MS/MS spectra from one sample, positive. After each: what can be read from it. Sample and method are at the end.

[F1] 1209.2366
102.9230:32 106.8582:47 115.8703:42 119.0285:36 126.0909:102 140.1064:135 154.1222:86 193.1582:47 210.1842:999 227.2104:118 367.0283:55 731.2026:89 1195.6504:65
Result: Fragments with one fitting formula: 154.1222 C9H16NO+, 140.1064 C8H14NO+, 126.0909 C7H12NO+. No formula scored well. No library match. It comes off at 1220 s.

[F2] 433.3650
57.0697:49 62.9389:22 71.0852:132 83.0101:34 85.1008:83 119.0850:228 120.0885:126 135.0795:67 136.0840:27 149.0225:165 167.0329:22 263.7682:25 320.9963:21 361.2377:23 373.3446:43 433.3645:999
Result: Fragments with one fitting formula: 119.0850 C9H11+, 85.1008 C6H13+, 71.0852 C5H11+, 57.0697 C4H9+. Tentative formulas, best first: C26H50NaO3+ 0.09. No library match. It comes off at 1222 s.

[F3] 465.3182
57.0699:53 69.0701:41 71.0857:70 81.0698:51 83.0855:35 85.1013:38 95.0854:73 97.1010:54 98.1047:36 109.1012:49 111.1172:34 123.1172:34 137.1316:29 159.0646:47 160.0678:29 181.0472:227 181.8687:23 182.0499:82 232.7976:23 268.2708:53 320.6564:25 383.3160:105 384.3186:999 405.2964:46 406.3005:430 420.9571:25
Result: The ion is C25H46NaO6+. This scan alone may not settle the call. It comes off at 1225 s.

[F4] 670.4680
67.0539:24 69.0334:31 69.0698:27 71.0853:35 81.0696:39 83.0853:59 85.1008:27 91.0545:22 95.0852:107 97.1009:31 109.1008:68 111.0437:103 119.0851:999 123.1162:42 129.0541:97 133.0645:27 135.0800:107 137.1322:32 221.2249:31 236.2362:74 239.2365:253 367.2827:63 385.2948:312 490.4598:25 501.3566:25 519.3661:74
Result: C40H64NO7+; most likely C40H60O7 as [M+NH4]+. No structure assigned. Estimated probability 0.79. It comes off at 1222 s.
Fragment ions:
519.3661 = C31H51O6+
385.2948 = C22H41O5+
367.2827 = C22H39O4+
239.2365 = C16H31O+
236.2362 = C16H30N+
135.0800 = C9H11O+
129.0541 = C6H9O3+
123.1162 = C9H15+
119.0851 = C9H11+
111.0437 = C6H7O2+
109.1008 = C8H13+
95.0852 = C7H11+
83.0853 = C6H11+

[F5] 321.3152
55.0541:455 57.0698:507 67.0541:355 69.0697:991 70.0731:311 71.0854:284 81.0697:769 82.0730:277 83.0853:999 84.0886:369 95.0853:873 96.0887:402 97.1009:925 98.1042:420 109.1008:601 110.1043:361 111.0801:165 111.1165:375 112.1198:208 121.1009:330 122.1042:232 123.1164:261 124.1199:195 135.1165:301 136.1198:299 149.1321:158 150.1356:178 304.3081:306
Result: C22H41O+; most likely C22H42O2 as [M+H-H2O]+. No structure assigned. Likely class: Fatty Acyls. Estimated probability 0.81. It comes off at 1226 s.
Fragment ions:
149.1321 = C11H17+
135.1165 = C10H15+
123.1164 = C9H15+
121.1009 = C9H13+
111.1165 = C8H15+
111.0801 = C7H11O+
109.1008 = C8H13+
97.1009 = C7H13+
95.0853 = C7H11+
83.0853 = C6H11+
81.0697 = C6H9+
71.0854 = C5H11+
69.0697 = C5H9+
67.0541 = C5H7+
57.0698 = C4H9+
55.0541 = C4H7+

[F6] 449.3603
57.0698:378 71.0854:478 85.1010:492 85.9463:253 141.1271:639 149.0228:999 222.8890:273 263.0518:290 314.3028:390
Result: The ion is C26H50NaO4+. Another ion of the same compound would help confirm this. It comes off at 1225 s.

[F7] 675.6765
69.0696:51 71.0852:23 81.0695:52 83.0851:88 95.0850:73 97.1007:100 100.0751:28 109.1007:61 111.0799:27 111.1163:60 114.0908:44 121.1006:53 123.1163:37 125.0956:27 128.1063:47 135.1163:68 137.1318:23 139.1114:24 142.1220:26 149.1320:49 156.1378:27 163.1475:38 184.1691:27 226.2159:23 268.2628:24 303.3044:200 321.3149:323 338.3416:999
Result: The ion is C44H87N2O2+. This scan alone may not settle the call. Estimated probability 0.97. It comes off at 1223 s.
Fragment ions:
338.3416 = C22H44NO+
321.3149 = C22H41O+
303.3044 = C22H39+
149.1320 = C11H17+
135.1163 = C10H15+
128.1063 = C7H14NO+
121.1006 = C9H13+
114.0908 = C6H12NO+
111.1163 = C8H15+
109.1007 = C8H13+
97.1007 = C7H13+
95.0850 = C7H11+
83.0851 = C6H11+
81.0695 = C6H9+
69.0696 = C5H9+

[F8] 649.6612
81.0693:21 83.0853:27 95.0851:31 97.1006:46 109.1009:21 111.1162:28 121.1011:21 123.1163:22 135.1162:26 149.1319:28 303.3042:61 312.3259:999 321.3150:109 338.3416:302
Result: Best ion formula, uncertain: C42H85N2O2+. Estimated probability 0.62. It comes off at 1226 s.
Fragment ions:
338.3416 = C22H44NO+
321.3150 = C22H41O+
312.3259 = C20H42NO+
303.3042 = C22H39+
97.1006 = C7H13+

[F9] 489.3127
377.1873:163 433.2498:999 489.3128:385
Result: C29H46O4P+; most likely C29H45O4P as [M+H]+. No structure assigned. Estimated probability 0.84. It comes off at 1227 s.
Fragment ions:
489.3128 = C29H46O4P+ precursor
433.2498 = C25H38O4P+
377.1873 = C21H30O4P+
Structure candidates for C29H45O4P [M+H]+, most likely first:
bis(2,4-ditert-butylphenyl) methyl phosphate, COP(=O)(Oc1ccc(C(C)(C)C)cc1C(C)(C)C)Oc1ccc(C(C)(C)C)cc1C(C)(C)C 0.19
not listed 0.81

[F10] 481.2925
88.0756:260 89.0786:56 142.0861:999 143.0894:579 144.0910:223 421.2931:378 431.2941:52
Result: The ion is C25H46KO6+. Another ion of the same compound would help confirm this. Some main peaks are unassigned, so the spectrum may be mixed. It comes off at 1226 s.

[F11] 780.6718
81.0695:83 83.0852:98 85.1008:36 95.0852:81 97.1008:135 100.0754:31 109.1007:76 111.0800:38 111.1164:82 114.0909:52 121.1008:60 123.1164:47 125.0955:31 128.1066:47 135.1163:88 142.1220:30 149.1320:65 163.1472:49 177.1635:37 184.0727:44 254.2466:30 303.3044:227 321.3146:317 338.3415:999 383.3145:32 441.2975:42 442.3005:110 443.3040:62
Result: Fragments with one fitting formula: 149.1320 C11H17+, 135.1163 C10H15+, 121.1008 C9H13+, 114.0909 C6H12NO+, 111.1164 C8H15+, 109.1007 C8H13+, 97.1008 C7H13+, 95.0852 C7H11+, 83.0852 C6H11+, 81.0695 C6H9+. No formula scored well. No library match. It comes off at 1225 s.

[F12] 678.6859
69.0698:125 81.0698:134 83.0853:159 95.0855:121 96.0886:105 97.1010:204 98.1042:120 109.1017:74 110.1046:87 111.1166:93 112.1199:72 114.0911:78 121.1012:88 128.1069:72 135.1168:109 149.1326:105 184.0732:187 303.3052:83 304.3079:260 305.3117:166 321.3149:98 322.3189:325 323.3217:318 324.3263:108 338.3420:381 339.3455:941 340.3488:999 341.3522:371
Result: Fragments with one fitting formula: 149.1326 C11H17+, 135.1168 C10H15+, 128.1069 C7H14NO+, 121.1012 C9H13+, 114.0911 C6H12NO+, 111.1166 C8H15+, 97.1010 C7H13+, 95.0855 C7H11+, 83.0853 C6H11+, 81.0698 C6H9+, 69.0698 C5H9+. No formula scored well. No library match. It comes off at 1227 s.

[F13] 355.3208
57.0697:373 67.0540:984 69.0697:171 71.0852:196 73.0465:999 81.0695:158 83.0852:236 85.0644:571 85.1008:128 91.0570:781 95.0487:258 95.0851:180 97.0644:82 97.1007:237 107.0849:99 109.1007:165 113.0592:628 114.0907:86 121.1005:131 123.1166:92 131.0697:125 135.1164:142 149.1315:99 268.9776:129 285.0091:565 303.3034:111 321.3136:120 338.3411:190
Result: Best ion formula, uncertain: C22H43O3+. Estimated probability 0.70. It comes off at 1225 s.
Fragment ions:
149.1315 = C11H17+
135.1164 = C10H15+
131.0697 = C6H11O3+
123.1166 = C9H15+
121.1005 = C9H13+
113.0592 = C6H9O2+
109.1007 = C8H13+
107.0849 = C8H11+
97.1007 = C7H13+
97.0644 = C6H9O+
95.0851 = C7H11+
95.0487 = C6H7O+
85.1008 = C6H13+
85.0644 = C5H9O+
83.0852 = C6H11+
81.0695 = C6H9+
71.0852 = C5H11+
69.0697 = C5H9+
67.0540 = C5H7+
57.0697 = C4H9+
Structure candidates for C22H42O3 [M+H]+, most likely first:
hexadecyl 5-hydroxy-2-methylpent-2-enoate, CCCCCCCCCCCCCCCCOC(=O)C(C)=CCCO 0.20
not listed 0.80

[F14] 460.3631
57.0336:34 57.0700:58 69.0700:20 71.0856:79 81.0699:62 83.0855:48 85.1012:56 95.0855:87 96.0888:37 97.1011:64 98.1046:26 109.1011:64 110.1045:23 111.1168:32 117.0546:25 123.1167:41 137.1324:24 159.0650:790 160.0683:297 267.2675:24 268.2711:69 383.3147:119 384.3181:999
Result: The ion is C25H50NO6+. Some main peaks are unassigned, so the spectrum may be mixed. It comes off at 1222 s.

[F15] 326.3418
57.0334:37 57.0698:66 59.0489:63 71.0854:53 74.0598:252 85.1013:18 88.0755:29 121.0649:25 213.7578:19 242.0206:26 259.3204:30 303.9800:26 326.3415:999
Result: Best ion formula, uncertain: C21H44NO+. This scan alone may not settle the call. Estimated probability 0.85. It comes off at 1224 s.
Fragment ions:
326.3415 = C21H44NO+ precursor
88.0755 = C4H10NO+
85.1013 = C6H13+
74.0598 = C3H8NO+
71.0854 = C5H11+
59.0489 = C3H7O+
57.0698 = C4H9+
57.0334 = C3H5O+
Structure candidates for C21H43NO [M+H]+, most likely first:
henicosanamide, CCCCCCCCCCCCCCCCCCCCC(N)=O 0.10
not listed 0.90

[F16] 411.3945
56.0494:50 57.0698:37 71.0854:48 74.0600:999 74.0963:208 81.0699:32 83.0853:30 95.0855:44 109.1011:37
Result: Best ion formula, uncertain: C25H51N2O2+. Estimated probability 0.83. It comes off at 1227 s.
Fragment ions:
95.0855 = C7H11+
74.0963 = C4H12N+
74.0600 = C3H8NO+
71.0854 = C5H11+
56.0494 = C3H6N+

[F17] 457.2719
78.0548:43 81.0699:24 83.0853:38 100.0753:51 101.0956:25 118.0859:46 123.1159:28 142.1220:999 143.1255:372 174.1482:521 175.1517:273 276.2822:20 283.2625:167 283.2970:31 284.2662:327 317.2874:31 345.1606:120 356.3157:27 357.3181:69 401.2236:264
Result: The ion is C26H42KO4+. Another ion of the same compound would help confirm this. Some main peaks are unassigned, so the spectrum may be mixed. It comes off at 1224 s.

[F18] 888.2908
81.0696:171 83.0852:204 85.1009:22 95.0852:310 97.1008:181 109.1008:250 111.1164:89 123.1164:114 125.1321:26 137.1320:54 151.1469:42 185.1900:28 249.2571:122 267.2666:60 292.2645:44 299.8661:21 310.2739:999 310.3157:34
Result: Fragments with one fitting formula: 137.1320 C10H17+, 123.1164 C9H15+, 111.1164 C8H15+, 109.1008 C8H13+, 97.1008 C7H13+, 95.0852 C7H11+, 83.0852 C6H11+, 81.0696 C6H9+. No formula scored well. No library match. It comes off at 1227 s.

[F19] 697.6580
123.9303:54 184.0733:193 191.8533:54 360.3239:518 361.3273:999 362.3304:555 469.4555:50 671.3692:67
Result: The ion is C44H86N2NaO2+. Another ion of the same compound would help confirm this. It comes off at 1227 s.

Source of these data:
Source: Homo sapiens
Mass spectrometer: Orbitrap Eclipse
Run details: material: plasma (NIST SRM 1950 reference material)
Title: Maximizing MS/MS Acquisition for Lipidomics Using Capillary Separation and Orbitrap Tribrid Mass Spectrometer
Keywords: lipidomics, nanoLC, tribrid instrument
Repository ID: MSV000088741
